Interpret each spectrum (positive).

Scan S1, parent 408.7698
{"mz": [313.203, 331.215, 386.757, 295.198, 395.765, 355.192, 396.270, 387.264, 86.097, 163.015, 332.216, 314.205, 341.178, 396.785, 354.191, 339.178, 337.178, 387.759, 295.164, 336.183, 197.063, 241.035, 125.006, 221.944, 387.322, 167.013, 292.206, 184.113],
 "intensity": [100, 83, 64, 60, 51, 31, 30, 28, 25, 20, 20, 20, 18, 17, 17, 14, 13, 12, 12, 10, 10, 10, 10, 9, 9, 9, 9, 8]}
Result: Unknown. It comes off at 10.0 min.

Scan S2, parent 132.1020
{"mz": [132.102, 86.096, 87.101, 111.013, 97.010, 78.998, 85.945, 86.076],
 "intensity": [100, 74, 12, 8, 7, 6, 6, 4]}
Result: Ion C6H14NO2+, likely [M+H]+ of C6H13NO2; structure open. Class: Carboxylic acids and derivatives. This scan alone may not settle the call. (p = 0.91). It comes off at 10.1 min.
Possible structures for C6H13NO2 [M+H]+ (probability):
- Leucine, CC(C)CC(N)C(=O)O: 0.45
- Isoleucine, CCC(C)C(N)C(=O)O: 0.06
- none of these: 0.49
Assigned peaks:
- 132.102 C6H14NO2+ (precursor)
- 86.096 C5H12N+ (CH2O2 lost)

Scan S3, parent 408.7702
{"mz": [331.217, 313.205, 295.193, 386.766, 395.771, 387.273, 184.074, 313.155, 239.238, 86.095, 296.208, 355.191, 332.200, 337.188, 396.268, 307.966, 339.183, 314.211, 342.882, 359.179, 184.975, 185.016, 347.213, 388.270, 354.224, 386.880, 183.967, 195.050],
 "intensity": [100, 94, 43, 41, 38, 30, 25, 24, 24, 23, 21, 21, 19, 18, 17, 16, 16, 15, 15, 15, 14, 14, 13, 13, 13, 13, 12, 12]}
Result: No annotation. It comes off at 10.1 min.

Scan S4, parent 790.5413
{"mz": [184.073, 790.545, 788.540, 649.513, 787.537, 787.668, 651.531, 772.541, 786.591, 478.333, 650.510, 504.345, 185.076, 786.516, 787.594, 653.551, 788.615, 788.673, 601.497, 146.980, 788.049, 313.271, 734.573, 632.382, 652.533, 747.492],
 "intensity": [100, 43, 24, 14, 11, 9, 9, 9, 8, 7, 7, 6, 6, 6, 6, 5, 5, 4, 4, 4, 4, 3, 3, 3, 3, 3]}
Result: Ion formula probably C45H77NO8P+. Class: Glycerophospholipids. (p = 0.75). It comes off at 10.2 min.
Assigned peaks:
- 653.551 C43H73O4+
- 651.531 C43H71O4+
- 504.345 C26H51NO6P+
- 184.073 C5H15NO4P+

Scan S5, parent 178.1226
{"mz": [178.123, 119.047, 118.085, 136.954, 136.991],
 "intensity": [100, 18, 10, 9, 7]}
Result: Composition C11H16NO+; not identified further. This scan alone may not settle the call. It comes off at 10.3 min.

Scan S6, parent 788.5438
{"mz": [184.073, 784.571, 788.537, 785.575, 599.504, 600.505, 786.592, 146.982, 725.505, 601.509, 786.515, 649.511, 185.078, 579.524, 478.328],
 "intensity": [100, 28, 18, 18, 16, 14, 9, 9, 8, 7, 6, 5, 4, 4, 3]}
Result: A weak lead: PC 34:3;O2, C42H78NO10P, [M+H]+. (p = 0.61). It comes off at 10.4 min.
Assigned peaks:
- 788.537 C42H79NO10P+ (precursor)
- 649.511 C36H74O7P+
- 599.504 C39H67O4+
- 184.073 C5H15NO4P+

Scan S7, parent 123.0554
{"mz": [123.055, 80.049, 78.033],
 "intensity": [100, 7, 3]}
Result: Likely Nicotinamide, NC(=O)c1cccnc1 or a close isomer (C6H6N2O, [M+H]+). Class: Pyridines and derivatives. (p = 0.80). It comes off at 10.7 min.
Possible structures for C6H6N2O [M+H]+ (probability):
- Nicotinamide, NC(=O)c1cccnc1: 0.47
- none of these: 0.53
Assigned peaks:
- 123.055 C6H7N2O+ (precursor)
- 80.049 C5H6N+ (HNCO lost)
- 78.033 C5H4N+ (CH3NO lost)

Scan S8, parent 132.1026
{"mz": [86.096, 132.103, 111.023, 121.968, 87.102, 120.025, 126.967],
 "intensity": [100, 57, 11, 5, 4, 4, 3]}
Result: Ranked ion formulas (unconfirmed): C6H14NO2+ (score 0.18, explains 44%). Neutral losses: CH2O2 to 86.096. It comes off at 10.8 min.

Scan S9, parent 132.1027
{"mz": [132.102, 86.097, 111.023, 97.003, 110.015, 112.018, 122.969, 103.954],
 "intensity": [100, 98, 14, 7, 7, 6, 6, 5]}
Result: [M+H]+ of C6H13NO2; a weak lead is Leucine, CC(C)CC(N)C(=O)O or something close to it. Class: Carboxylic acids and derivatives. This scan alone may not settle the call. (p = 0.61). It comes off at 10.9 min.
Possible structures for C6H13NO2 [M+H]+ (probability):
- Leucine, CC(C)CC(N)C(=O)O: 0.61
- Isoleucine, CCC(C)C(N)C(=O)O: 0.04
- none of these: 0.35
Assigned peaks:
- 132.102 C6H14NO2+ (precursor)
- 86.097 C5H12N+ (CH2O2 lost)

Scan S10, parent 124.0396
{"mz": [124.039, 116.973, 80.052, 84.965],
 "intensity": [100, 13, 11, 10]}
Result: Ion formula probably C6H6NO2+. It comes off at 11.0 min.

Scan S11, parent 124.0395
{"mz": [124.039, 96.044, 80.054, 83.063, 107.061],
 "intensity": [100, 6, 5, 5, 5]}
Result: Likely nicotinic acid, O=C(O)c1cccnc1 (C6H5NO2, [M+H]+). It comes off at 11.1 min.

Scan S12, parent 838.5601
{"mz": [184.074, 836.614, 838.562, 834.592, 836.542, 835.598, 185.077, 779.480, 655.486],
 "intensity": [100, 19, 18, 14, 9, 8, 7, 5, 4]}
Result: Ion formula probably C46H81NO10P+. Class: Glycerophospholipids. (p = 0.80). It comes off at 11.3 min.
Assigned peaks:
- 838.562 C46H81NO10P+ (precursor)
- 779.480 C43H72O10P+ (C3H9N lost)

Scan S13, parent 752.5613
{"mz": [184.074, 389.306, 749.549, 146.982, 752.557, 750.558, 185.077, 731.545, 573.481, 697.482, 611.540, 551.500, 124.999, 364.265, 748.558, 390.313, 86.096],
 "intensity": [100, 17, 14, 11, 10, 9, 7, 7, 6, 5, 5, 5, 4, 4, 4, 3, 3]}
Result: Ion formula probably C43H79NO7P+. Class: Glycerophospholipids. (p = 0.75). It comes off at 11.4 min.
Assigned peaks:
- 752.557 C43H79NO7P+ (precursor)
- 611.540 C41H71O3+
- 551.500 C35H67O4+
- 364.265 C25H34NO+
- 124.999 C2H6O4P+

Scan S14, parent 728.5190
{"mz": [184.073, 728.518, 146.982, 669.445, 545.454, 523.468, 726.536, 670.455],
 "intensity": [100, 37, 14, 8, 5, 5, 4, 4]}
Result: Ion formula probably C38H76NNaO8P+. Class: Glycerophospholipids. (p = 0.87). It comes off at 11.5 min.
Assigned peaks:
- 728.518 C38H76NNaO8P+ (precursor)
- 669.445 C35H67NaO8P+ (C3H9N lost)
- 146.982 C2H5NaO4P+

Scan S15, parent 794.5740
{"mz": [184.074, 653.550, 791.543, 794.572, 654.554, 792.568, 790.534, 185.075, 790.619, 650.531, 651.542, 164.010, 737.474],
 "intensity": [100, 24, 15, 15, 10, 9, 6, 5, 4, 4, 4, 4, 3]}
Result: Ion formula probably C45H81NO8P+. This scan alone may not settle the call. (p = 0.66). It comes off at 11.6 min.
Assigned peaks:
- 653.550 C43H73O4+
- 184.074 C12H10NO+

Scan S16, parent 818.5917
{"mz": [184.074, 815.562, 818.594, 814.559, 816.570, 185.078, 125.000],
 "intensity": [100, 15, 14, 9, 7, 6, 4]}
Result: Probably PC 36:2;O2, C44H84NO10P, as [M+H]+. (p = 0.79). It comes off at 11.6 min.
Assigned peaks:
- 818.594 C44H85NO10P+ (precursor)
- 125.000 C2H6O4P+

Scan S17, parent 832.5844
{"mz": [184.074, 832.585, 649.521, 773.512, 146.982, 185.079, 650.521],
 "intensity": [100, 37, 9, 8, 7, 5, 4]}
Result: Ion formula probably C46H84NNaO8P+. Class: Glycerophospholipids. (p = 0.61). It comes off at 11.7 min.
Assigned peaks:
- 832.585 C46H84NNaO8P+ (precursor)
- 649.521 C43H69O4+
- 146.982 C2H5NaO4P+

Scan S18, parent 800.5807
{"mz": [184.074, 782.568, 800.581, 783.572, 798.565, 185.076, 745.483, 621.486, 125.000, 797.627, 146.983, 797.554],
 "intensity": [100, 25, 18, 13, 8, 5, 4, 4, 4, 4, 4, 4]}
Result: Probably PC 36:3;O, C44H82NO9P, as [M+H]+. (p = 0.83). It comes off at 11.8 min.
Assigned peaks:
- 800.581 C44H83NO9P+ (precursor)
- 783.572 C44H82NO8P+•
- 782.568 C44H81NO8P+ (H2O lost)

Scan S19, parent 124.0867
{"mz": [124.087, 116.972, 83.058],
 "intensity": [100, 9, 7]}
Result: Ion formula probably C6H10N3+. This scan alone may not settle the call. It comes off at 11.9 min.

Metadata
Organism or sample type: Mus musculus
Mass spectrometer: maXis
Health: autism spectrum disorder model
Dataset: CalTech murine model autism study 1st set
